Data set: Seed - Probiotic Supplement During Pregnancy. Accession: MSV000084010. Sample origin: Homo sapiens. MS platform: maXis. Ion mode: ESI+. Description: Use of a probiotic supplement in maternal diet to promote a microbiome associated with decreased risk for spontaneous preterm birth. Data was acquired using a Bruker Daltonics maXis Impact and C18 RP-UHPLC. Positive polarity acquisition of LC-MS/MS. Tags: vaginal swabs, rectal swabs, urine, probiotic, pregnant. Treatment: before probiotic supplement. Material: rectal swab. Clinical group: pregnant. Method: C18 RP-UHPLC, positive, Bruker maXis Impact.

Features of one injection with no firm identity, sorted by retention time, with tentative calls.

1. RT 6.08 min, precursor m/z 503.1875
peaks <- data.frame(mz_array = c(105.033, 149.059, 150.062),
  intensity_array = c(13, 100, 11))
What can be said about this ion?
Tentative composition C26H31O10+. This scan alone may not settle the call.
Peak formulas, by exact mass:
- 105.033 = C7H5O+
- 149.059 = C9H9O2+

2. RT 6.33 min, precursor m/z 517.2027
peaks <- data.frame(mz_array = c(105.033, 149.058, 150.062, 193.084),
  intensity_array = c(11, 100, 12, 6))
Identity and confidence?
Tentative composition C27H33O10+. This scan alone may not settle the call.
Peak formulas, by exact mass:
- 105.033 = C7H5O+
- 149.058 = C9H9O2+
Ranked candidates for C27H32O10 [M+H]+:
- O=C(CCCC(=O)OCCOCCOC(=O)c1ccccc1)OCCOCCOC(=O)c1ccccc1 (in silico): 0.10
- not listed: 0.90

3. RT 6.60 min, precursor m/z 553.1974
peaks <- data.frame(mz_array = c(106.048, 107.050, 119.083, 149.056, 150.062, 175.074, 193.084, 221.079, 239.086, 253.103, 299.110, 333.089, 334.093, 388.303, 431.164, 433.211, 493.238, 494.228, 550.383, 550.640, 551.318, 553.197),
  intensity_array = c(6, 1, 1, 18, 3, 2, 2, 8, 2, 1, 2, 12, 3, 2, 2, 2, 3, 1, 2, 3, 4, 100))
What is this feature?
Tentative composition C30H31O10+. What was isolated is the M+2 isotope of that ion.

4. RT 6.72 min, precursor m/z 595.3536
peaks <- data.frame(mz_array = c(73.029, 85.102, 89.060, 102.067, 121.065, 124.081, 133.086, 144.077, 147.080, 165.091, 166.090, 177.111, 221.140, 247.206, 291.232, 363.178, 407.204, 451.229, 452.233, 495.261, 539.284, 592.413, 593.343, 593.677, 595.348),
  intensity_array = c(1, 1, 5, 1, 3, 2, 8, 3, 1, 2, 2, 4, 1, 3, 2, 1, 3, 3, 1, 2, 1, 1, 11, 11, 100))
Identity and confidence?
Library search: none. No formula scored well. Low-mass fragments fit 89.060 C4H9O2+, 85.102 C6H13+, 73.029 C3H5O2+. Often a marker: 89.060 (polyethylene glycol unit); isomers are possible.

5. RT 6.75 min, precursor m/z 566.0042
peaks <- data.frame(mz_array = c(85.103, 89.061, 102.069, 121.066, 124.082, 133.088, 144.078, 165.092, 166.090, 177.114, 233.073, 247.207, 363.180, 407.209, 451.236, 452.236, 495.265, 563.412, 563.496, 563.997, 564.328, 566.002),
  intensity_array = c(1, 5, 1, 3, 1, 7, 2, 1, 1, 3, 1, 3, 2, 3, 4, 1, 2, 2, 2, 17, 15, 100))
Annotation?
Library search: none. No formula scored well. Low-mass fragments fit 89.061 C4H9O2+, 85.103 C6H13+. Often a marker: 89.061 (polyethylene glycol unit); isomers are possible.

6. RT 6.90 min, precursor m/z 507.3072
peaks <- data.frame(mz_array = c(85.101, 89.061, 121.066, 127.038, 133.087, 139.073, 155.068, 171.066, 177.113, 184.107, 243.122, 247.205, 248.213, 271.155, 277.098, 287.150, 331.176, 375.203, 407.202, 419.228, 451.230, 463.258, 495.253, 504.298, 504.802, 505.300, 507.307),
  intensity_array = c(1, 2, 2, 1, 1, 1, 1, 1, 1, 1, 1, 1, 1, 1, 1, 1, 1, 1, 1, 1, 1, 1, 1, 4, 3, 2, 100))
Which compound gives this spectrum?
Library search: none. No formula scored well. Low-mass fragments fit 89.061 C4H9O2+, 85.101 C6H13+. Often a marker: 89.061 (polyethylene glycol unit); isomers are possible.

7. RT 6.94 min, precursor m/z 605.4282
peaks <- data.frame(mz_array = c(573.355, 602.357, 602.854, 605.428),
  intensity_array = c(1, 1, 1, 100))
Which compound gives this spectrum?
Tentative composition C32H61O10+. Another ion of the same compound would help confirm this.

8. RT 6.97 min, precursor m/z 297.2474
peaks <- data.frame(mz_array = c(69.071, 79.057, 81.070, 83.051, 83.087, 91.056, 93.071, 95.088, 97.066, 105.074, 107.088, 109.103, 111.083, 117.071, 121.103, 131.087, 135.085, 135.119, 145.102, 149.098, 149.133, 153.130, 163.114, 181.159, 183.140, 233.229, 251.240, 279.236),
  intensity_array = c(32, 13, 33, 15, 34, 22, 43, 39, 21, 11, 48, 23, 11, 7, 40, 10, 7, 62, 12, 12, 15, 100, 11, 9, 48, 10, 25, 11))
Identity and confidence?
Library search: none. No formula scored well. Precursor loses H2O to 279.236, CH2O2 to 251.240, CH2O2 + H2O to 233.229. Low-mass fragments fit 95.088 C7H11+, 93.071 C7H9+, 83.087 C6H11+, 69.071 C5H9+.
